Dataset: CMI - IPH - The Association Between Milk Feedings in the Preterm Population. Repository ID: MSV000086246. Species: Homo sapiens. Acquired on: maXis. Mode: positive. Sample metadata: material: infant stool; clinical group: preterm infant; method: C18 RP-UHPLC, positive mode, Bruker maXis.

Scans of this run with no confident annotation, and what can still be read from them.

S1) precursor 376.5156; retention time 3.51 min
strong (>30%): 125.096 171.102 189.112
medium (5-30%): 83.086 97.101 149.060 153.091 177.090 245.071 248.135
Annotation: Fragments with one fitting formula: 97.101 C7H13+, 83.086 C6H11+. No confident formula. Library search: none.

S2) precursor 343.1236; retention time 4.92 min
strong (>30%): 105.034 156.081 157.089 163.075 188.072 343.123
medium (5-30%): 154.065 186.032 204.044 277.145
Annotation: Fragments with one fitting formula: 156.081 C11H10N+. No confident formula. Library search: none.

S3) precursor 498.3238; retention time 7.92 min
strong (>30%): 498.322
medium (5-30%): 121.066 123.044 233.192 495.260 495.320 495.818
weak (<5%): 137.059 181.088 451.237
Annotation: No confident formula. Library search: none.

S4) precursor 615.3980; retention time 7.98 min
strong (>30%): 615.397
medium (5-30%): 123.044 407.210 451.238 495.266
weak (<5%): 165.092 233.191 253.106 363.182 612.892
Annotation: No confident formula. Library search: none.
